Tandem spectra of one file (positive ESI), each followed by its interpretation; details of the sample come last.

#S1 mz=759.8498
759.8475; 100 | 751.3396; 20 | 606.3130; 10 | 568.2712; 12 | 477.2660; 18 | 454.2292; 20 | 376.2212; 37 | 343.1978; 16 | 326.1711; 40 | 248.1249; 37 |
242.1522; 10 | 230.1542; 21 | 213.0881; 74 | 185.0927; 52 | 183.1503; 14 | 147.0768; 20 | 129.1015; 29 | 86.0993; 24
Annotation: Small ions: 147.0768 C5H11N2O3+. No formula scored well. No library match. Elutes at 2.4 min.

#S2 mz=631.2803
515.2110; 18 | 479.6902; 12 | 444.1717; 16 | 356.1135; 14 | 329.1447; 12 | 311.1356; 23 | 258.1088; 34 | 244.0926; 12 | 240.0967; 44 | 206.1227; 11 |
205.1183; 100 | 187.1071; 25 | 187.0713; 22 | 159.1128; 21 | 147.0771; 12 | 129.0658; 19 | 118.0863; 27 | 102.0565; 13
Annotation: Small ions: 147.0771 C5H11N2O3+, 129.0658 C5H9N2O2+, 118.0863 C5H12NO2+. No formula scored well. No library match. Elutes at 2.8 min.

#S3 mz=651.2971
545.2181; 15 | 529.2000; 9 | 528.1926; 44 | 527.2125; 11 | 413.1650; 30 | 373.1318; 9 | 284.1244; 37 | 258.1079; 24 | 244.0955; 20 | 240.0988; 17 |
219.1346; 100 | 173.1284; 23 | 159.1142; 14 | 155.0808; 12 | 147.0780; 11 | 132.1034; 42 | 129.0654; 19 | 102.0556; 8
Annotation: Small ions: 132.1034 C6H14NO2+, 102.0556 C4H8NO2+. No formula scored well. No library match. Elutes at 3.1 min.

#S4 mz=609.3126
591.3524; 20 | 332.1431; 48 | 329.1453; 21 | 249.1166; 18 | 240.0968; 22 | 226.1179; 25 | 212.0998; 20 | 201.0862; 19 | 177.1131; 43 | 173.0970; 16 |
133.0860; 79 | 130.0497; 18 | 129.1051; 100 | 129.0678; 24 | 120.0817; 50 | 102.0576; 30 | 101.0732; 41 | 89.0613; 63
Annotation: Small ions: 130.0497 C5H8NO3+, 120.0817 C8H10N+. Commonly read as 120.0817 (phenylalanine immonium), though other structures fit. No formula scored well. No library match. Elutes at 3.4 min.

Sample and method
Source: Mus musculus
Acquired on: impact
Preparation in this study: C18 reversed-phase UHPLC, Bruker Maxis Impact QTOF, positive polarity data-dependent MS/MS; 5 µL injection; samples in 96-well plates.
Method: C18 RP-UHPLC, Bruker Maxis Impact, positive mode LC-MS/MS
